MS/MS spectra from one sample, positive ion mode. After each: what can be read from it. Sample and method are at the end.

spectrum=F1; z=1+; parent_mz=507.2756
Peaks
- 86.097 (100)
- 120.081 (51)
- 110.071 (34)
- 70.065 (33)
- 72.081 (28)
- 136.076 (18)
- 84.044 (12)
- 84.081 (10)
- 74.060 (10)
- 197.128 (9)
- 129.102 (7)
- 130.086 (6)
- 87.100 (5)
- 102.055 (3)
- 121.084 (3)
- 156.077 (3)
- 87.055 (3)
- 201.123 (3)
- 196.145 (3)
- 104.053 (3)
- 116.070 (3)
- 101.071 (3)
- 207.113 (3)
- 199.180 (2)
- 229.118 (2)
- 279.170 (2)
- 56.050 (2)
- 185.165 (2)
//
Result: By mass alone: 136.076 C8H10NO+, 130.086 C6H12NO2+, 129.102 C6H13N2O+, 120.081 C8H10N+, 110.071 C5H8N3+, 86.097 C5H12N+, 84.081 C5H10N+, 84.044 C4H6NO+, 74.060 C3H8NO+, 72.081 C4H10N+, 70.065 C4H8N+. No confident formula. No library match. Retention time: 3.3 min.

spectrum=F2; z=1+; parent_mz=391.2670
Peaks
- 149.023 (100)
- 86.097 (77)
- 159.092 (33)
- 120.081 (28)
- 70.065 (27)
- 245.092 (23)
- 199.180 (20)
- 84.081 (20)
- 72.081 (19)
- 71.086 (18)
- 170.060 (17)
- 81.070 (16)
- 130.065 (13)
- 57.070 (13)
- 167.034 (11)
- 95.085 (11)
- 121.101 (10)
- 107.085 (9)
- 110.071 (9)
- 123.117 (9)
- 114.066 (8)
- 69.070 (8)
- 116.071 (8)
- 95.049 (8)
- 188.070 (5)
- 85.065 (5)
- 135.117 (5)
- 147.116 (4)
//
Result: By mass alone: 159.092 C10H11N2+, 130.065 C9H8N+, 123.117 C9H15+, 121.101 C9H13+, 120.081 C8H10N+, 116.071 C5H10NO2+, 114.066 C4H8N3O+, 110.071 C5H8N3+, 107.085 C8H11+, 95.085 C7H11+, 95.049 C6H7O+, 86.097 C5H12N+, 84.081 C5H10N+, 81.070 C6H9+, 72.081 C4H10N+, 71.086 C5H11+, 70.065 C4H8N+, 69.070 C5H9+, 57.070 C4H9+. No confident formula. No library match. Retention time: 3.3 min.

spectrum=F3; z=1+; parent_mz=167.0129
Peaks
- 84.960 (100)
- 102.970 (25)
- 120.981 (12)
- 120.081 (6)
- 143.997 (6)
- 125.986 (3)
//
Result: Reads as inorganic or metal-containing ion. Retention time: 3.3 min.

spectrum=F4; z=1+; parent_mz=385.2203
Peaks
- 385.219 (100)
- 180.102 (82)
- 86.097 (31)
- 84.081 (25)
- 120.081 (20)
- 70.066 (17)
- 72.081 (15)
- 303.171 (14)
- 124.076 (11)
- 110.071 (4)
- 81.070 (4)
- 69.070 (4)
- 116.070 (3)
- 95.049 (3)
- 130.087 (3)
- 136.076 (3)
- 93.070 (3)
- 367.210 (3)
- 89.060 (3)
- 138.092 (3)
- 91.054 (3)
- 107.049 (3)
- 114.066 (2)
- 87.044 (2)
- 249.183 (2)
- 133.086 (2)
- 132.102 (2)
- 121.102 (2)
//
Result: By mass alone: 124.076 C7H10NO+, 120.081 C8H10N+, 110.071 C5H8N3+, 86.097 C5H12N+, 84.081 C5H10N+, 72.081 C4H10N+, 70.066 C4H8N+. Tentative formulas, best first: C16H29N6O5+, score 0.08. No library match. Retention time: 3.3 min.

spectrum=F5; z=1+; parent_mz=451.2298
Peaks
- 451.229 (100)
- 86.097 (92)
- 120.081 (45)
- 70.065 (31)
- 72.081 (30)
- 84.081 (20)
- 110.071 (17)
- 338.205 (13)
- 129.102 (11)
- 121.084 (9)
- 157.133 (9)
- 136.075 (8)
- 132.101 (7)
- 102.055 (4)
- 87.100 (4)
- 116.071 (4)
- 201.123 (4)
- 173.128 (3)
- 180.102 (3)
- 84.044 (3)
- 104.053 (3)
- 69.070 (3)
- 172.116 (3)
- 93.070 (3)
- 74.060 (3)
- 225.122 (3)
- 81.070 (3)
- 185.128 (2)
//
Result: By mass alone: 157.133 C8H17N2O+, 120.081 C8H10N+, 110.071 C5H8N3+, 86.097 C5H12N+, 84.081 C5H10N+, 72.081 C4H10N+, 70.065 C4H8N+. Tentative formulas, best first: C20H31N6O6+, score 0.14. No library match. Retention time: 3.3 min.

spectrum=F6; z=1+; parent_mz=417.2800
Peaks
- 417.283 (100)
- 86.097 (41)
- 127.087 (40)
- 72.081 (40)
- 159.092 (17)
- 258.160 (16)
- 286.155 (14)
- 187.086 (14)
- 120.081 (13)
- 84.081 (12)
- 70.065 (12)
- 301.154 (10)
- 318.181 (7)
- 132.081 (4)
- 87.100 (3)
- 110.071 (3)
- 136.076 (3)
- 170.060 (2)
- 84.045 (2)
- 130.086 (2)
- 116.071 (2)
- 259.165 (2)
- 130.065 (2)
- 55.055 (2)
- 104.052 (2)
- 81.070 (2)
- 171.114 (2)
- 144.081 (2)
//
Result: By mass alone: 159.092 C10H11N2+, 136.076 C8H10NO+, 132.081 C9H10N+, 130.086 C6H12NO2+, 127.087 C6H11N2O+, 120.081 C8H10N+, 116.071 C5H10NO2+, 110.071 C5H8N3+, 86.097 C5H12N+, 84.081 C5H10N+, 84.045 C4H6NO+, 72.081 C4H10N+, 70.065 C4H8N+. No confident formula. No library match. Retention time: 3.3 min.

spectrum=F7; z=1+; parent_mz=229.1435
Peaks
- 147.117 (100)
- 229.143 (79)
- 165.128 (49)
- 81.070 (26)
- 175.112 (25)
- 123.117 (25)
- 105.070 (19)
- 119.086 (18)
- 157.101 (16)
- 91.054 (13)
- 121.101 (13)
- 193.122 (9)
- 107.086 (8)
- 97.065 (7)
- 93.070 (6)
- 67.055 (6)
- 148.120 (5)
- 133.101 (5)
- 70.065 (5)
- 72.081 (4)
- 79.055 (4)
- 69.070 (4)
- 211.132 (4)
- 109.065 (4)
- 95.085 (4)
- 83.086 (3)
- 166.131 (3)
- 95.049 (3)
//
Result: A weak lead: FA 12:2;O2, C12H20O4, [M+H]+. Retention time: 3.3 min.
Peak formulas, by exact mass: 67.055 = C5H7+; 69.070 = C5H9+; 79.055 = C6H7+; 81.070 = C6H9+; 91.054 = C7H7+; 93.070 = C7H9+; 97.065 = C6H9O+; 105.070 = C8H9+; 107.086 = C8H11+; 109.065 = C7H9O+; 119.086 = C9H11+; 121.101 = C9H13+; 123.117 = C9H15+; 133.101 = C10H13+ (loss of C2H8O4); 147.117 = C11H15+ (loss of CH6O4); 157.101 = C12H13+ (loss of H8O4); 165.128 = C11H17O+ (loss of CH2O2 + H2O); 175.112 = C12H15O+ (loss of 3 H2O); 193.122 = C12H17O2+ (loss of 2 H2O); 211.132 = C12H19O3+ (loss of H2O); 229.143 = C12H21O4+ (precursor)

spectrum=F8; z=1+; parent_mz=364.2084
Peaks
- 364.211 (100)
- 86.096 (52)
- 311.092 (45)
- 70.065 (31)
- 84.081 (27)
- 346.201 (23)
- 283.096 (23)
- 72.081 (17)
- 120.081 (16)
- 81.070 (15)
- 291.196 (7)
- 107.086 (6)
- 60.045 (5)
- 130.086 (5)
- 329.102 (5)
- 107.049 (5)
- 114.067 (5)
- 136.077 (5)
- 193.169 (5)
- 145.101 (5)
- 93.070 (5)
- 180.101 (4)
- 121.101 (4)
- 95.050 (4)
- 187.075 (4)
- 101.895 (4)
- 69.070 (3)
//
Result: Tentative composition C18H31NNaO5+. This scan alone may not settle the call. Retention time: 3.3 min.
Peak formulas, by exact mass: 60.045 = C2H6NO+; 69.070 = C5H9+; 70.065 = C4H8N+; 72.081 = C4H10N+; 81.070 = C6H9+; 84.081 = C5H10N+; 86.096 = C5H12N+; 93.070 = C7H9+; 95.050 = C6H7O+; 107.049 = C7H7O+; 107.086 = C8H11+; 120.081 = C8H10N+; 121.101 = C9H13+; 130.086 = C6H12NO2+; 136.077 = C8H10NO+; 145.101 = C11H13+; 180.101 = C10H14NO2+; 187.075 = C12H11O2+; 291.196 = C18H27O3+ (loss of H4NNaO2); 364.211 = C18H31NNaO5+ (precursor)

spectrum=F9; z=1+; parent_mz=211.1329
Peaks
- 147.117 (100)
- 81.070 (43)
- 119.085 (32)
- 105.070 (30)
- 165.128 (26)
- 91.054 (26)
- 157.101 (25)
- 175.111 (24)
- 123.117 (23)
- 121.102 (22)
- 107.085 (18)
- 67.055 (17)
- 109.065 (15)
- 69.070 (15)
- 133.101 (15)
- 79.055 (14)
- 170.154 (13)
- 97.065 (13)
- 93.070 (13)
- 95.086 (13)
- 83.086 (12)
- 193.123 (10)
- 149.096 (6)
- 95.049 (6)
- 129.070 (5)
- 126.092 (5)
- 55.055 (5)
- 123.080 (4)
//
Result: A weak lead: FA 12:2;O2, C12H20O4, [M+H-H2O]+. Retention time: 3.3 min.
Peak formulas, by exact mass: 55.055 = C4H7+; 67.055 = C5H7+; 69.070 = C5H9+; 79.055 = C6H7+; 81.070 = C6H9+; 83.086 = C6H11+; 91.054 = C7H7+; 93.070 = C7H9+; 95.049 = C6H7O+; 95.086 = C7H11+; 97.065 = C6H9O+; 105.070 = C8H9+; 107.085 = C8H11+; 109.065 = C7H9O+; 119.085 = C9H11+ (loss of C3H8O3); 121.102 = C9H13+ (loss of C3H6O3); 123.080 = C8H11O+ (loss of C4H8O2); 123.117 = C9H15+ (loss of C3H4O3); 129.070 = C10H9+ (loss of C2H10O3); 133.101 = C10H13+ (loss of C2H6O3); 147.117 = C11H15+ (loss of CH2O2 + H2O); 149.096 = C10H13O+ (loss of C2H6O2); 157.101 = C12H13+ (loss of 3 H2O); 165.128 = C11H17O+ (loss of CH2O2); 175.111 = C12H15O+ (loss of 2 H2O); 193.123 = C12H17O2+ (loss of H2O)

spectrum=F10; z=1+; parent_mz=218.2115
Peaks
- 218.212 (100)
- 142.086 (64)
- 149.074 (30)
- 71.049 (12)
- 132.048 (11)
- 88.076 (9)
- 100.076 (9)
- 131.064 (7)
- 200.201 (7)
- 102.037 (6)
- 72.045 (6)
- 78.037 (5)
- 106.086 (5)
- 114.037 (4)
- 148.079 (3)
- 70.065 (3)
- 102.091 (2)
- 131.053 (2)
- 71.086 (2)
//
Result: The ion is C12H28NO2+. Retention time: 3.4 min.

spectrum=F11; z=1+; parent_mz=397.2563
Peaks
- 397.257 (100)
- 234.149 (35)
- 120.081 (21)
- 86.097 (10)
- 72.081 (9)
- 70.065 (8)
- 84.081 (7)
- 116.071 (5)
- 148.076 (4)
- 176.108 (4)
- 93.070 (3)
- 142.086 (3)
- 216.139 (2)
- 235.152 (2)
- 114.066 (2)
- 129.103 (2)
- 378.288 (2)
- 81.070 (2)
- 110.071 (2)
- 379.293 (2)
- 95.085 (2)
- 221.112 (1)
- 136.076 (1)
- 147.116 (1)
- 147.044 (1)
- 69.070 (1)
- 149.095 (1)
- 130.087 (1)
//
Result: Tentative composition C18H33N6O4+. This spectrum alone may not be enough to confirm it. Retention time: 3.4 min.
Peak formulas, by exact mass: 70.065 = C4H8N+; 72.081 = C4H10N+; 81.070 = C6H9+; 84.081 = C5H10N+; 86.097 = C5H12N+; 93.070 = C7H9+; 95.085 = C7H11+; 110.071 = C5H8N3+; 114.066 = C4H8N3O+; 116.071 = C5H10NO2+; 120.081 = C8H10N+; 129.103 = C6H13N2O+; 142.086 = C7H12NO2+; 148.076 = C9H10NO+; 176.108 = C11H14NO+; 216.139 = C14H18NO+; 234.149 = C14H20NO2+; 397.257 = C18H33N6O4+ (precursor)

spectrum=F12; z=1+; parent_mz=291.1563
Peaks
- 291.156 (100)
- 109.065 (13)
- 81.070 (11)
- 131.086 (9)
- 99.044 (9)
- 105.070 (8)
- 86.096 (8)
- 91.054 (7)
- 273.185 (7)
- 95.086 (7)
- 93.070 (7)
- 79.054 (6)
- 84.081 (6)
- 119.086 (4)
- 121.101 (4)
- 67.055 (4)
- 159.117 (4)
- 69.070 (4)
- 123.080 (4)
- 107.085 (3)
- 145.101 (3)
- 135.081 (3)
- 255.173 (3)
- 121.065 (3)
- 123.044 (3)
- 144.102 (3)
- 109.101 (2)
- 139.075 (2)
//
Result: By mass alone: 135.081 C9H11O+, 123.044 C7H7O2+, 121.101 C9H13+, 121.065 C8H9O+, 119.086 C9H11+, 109.101 C8H13+, 109.065 C7H9O+, 107.085 C8H11+, 105.070 C8H9+, 99.044 C5H7O2+, 95.086 C7H11+, 93.070 C7H9+, 91.054 C7H7+, 86.096 C5H12N+, 84.081 C5H10N+, 81.070 C6H9+, 79.054 C6H7+, 69.070 C5H9+, 67.055 C5H7+. No confident formula. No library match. Retention time: 3.4 min.

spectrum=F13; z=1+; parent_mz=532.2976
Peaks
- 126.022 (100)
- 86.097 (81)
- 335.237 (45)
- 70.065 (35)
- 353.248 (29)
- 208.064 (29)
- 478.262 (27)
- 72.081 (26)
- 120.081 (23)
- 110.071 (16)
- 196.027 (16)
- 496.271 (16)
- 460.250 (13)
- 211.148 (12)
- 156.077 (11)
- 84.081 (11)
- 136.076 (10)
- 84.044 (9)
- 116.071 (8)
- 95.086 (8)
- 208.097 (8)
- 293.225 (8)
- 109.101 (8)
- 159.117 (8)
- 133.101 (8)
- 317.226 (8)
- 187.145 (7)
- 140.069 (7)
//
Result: Tentative composition C23H42N5O9+. This spectrum alone may not be enough to confirm it. Retention time: 3.4 min.
Peak formulas, by exact mass: 70.065 = C4H8N+; 72.081 = C4H10N+; 84.044 = C4H6NO+; 84.081 = C5H10N+; 86.097 = C5H12N+; 95.086 = C7H11+; 109.101 = C8H13+; 110.071 = C5H8N3+; 116.071 = C5H10NO2+; 120.081 = C8H10N+; 133.101 = C10H13+; 136.076 = C8H10NO+; 156.077 = C6H10N3O2+; 159.117 = C12H15+; 187.145 = C9H19N2O2+; 208.097 = C11H14NO3+; 211.148 = C16H19+; 335.237 = C22H29N3+•; 353.248 = C22H31N3O+•; 478.262 = C20H38N4O9+•

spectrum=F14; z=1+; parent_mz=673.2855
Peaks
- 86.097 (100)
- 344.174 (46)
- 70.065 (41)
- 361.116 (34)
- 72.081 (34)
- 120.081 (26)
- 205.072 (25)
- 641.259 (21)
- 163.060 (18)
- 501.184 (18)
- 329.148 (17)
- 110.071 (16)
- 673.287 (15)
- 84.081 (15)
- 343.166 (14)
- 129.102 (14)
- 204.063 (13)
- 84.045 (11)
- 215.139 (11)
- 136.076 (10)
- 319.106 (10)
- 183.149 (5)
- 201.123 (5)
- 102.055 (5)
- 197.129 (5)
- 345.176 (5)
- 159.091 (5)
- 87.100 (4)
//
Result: Tentative composition C34H42N4NaO9+. This scan alone may not settle the call. Retention time: 3.4 min.
Peak formulas, by exact mass: 70.065 = C4H8N+; 72.081 = C4H10N+; 84.045 = C4H6NO+; 84.081 = C5H10N+; 86.097 = C5H12N+; 102.055 = C4H8NO2+; 110.071 = C5H8N3+; 120.081 = C8H10N+; 129.102 = C6H13N2O+; 136.076 = C8H10NO+; 159.091 = C10H11N2+; 163.060 = C6H11O5+; 183.149 = C10H19N2O+; 197.129 = C10H17N2O2+; 201.123 = C9H17N2O3+; 204.063 = C9H11NNaO3+; 215.139 = C10H19N2O3+; 319.106 = C17H16N2NaO3+; 329.148 = C16H22N2NaO4+; 344.174 = C20H23N3NaO+; 501.184 = C23H30N2NaO9+; 641.259 = C33H38N4NaO8+ (loss of CH4O); 673.287 = C34H42N4NaO9+ (precursor)

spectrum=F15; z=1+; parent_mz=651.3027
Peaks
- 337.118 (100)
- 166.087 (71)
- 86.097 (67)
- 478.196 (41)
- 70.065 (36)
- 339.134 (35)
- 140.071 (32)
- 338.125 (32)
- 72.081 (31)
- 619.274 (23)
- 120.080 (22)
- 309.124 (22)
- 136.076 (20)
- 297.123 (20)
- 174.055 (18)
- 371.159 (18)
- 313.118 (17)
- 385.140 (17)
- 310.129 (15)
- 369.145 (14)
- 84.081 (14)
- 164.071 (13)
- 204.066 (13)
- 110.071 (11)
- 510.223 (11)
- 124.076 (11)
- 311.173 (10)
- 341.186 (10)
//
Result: C34H43N4O9+; most likely C34H42N4O9 as [M+H]+. No structure assigned. Retention time: 3.4 min.
Peak formulas, by exact mass: 70.065 = C4H8N+; 72.081 = C4H10N+; 84.081 = C5H10N+; 86.097 = C5H12N+; 110.071 = C5H8N3+; 120.080 = C8H10N+; 124.076 = C7H10NO+; 136.076 = C8H10NO+; 140.071 = C7H10NO2+; 164.071 = C9H10NO2+; 166.087 = C9H12NO2+; 174.055 = C10H8NO2+; 204.066 = C11H10NO3+; 297.123 = C17H17N2O3+; 309.124 = C18H17N2O3+; 310.129 = C15H20NO6+; 311.173 = C16H25NO5+•; 313.118 = C17H17N2O4+; 337.118 = C19H17N2O4+; 338.125 = C19H18N2O4+•; 339.134 = C19H19N2O4+; 341.186 = C20H25N2O3+; 369.145 = C20H21N2O5+; 371.159 = C20H23N2O5+; 385.140 = C20H21N2O6+; 478.196 = C26H28N3O6+; 510.223 = C27H32N3O7+; 619.274 = C33H39N4O8+ (loss of CH4O)

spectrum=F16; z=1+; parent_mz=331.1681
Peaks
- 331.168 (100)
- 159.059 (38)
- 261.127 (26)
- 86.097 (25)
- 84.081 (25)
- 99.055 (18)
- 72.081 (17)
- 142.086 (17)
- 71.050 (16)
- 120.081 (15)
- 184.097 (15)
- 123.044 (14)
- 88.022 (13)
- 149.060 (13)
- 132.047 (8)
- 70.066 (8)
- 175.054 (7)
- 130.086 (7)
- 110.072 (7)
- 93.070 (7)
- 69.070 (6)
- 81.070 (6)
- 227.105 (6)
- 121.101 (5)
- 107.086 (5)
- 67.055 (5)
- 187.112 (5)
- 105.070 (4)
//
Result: Tentative composition C15H27N2O4S+. Retention time: 3.4 min.
Peak formulas, by exact mass: 67.055 = C5H7+; 69.070 = C5H9+; 70.066 = C4H8N+; 71.050 = C4H7O+; 72.081 = C4H10N+; 81.070 = C6H9+; 84.081 = C5H10N+; 86.097 = C5H12N+; 88.022 = C3H6NS+; 93.070 = C7H9+; 99.055 = C4H7N2O+; 105.070 = C8H9+; 107.086 = C8H11+; 120.081 = C8H10N+; 121.101 = C9H13+; 123.044 = C7H7O2+; 130.086 = C6H12NO2+; 132.047 = C5H10NOS+; 142.086 = C7H12NO2+; 149.060 = C9H9O2+; 159.059 = C6H11N2OS+; 184.097 = C9H14NO3+; 187.112 = C13H15O+; 227.105 = C7H19N2O4S+; 261.127 = C11H21N2O3S+ (loss of C4H6O); 331.168 = C15H27N2O4S+ (precursor)

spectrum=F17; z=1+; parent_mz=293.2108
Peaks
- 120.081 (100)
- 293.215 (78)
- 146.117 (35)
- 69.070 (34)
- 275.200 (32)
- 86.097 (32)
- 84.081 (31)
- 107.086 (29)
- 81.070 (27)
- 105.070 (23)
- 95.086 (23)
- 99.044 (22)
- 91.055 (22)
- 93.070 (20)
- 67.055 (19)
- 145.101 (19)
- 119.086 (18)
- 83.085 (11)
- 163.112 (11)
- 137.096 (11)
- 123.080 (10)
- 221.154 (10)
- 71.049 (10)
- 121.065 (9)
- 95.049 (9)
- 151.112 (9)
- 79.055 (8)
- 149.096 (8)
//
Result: Mass differences fit H2O to 275.200. By mass alone: 151.112 C10H15O+, 149.096 C10H13O+, 145.101 C11H13+, 137.096 C9H13O+, 123.080 C8H11O+, 121.065 C8H9O+, 119.086 C9H11+, 107.086 C8H11+, 105.070 C8H9+, 99.044 C5H7O2+, 95.086 C7H11+, 95.049 C6H7O+, 93.070 C7H9+, 91.055 C7H7+, 86.097 C5H12N+, 84.081 C5H10N+, 83.085 C6H11+, 81.070 C6H9+, 79.055 C6H7+, 71.049 C4H7O+, 69.070 C5H9+, 67.055 C5H7+. No confident formula. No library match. Retention time: 3.4 min.

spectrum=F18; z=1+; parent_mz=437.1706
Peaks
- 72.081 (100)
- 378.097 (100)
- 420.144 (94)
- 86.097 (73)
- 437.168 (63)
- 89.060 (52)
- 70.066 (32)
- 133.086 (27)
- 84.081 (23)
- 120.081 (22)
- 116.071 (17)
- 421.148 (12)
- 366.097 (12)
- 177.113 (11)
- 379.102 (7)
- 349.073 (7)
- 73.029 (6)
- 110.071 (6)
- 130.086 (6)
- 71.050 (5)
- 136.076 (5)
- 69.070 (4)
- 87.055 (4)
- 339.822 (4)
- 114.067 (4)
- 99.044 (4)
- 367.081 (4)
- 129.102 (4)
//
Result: Mass differences fit NH3 to 420.144, C3H9N to 378.097. Tentative formulas, best first: C24H25N2O6+, score 0.70; C16H29N4O8S+, score 0.20. Under C24H25N2O6+: fragment formulas: 420.144 C24H22NO6+, 378.097 C21H16NO6+, 366.097 C20H16NO6+, 136.076 C8H10NO+, 130.086 C6H12NO2+, 120.081 C8H10N+, 116.071 C5H10NO2+, 87.055 C3H7N2O+, 86.097 C5H12N+, 84.081 C5H10N+, 73.029 C3H5O2+, 72.081 C4H10N+, 71.050 C4H7O+, 70.066 C4H8N+, 69.070 C5H9+. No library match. Retention time: 3.4 min.

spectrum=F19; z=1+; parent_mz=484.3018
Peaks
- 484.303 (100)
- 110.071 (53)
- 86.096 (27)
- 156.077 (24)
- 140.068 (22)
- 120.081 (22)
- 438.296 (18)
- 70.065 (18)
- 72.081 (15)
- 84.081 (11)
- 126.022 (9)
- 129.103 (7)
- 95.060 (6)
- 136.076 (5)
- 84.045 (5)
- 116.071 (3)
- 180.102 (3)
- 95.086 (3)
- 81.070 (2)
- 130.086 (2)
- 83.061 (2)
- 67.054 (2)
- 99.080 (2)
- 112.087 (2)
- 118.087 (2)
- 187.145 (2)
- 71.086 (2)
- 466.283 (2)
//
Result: C24H42N3O7+; most likely C24H41N3O7 as [M+H]+. No structure assigned. Class: Carboxylic acids and derivatives. This scan alone may not settle the call. Retention time: 3.4 min.
Peak formulas, by exact mass: 70.065 = C4H8N+; 72.081 = C4H10N+; 81.070 = C6H9+; 83.061 = C4H7N2+; 84.045 = C4H6NO+; 84.081 = C5H10N+; 86.096 = C5H12N+; 95.060 = C5H7N2+; 95.086 = C7H11+; 110.071 = C5H8N3+; 116.071 = C5H10NO2+; 120.081 = C8H10N+; 129.103 = C6H13N2O+; 130.086 = C6H12NO2+; 136.076 = C8H10NO+; 156.077 = C6H10N3O2+; 180.102 = C10H14NO2+; 438.296 = C23H40N3O5+ (loss of CH2O2); 484.303 = C24H42N3O7+ (precursor)
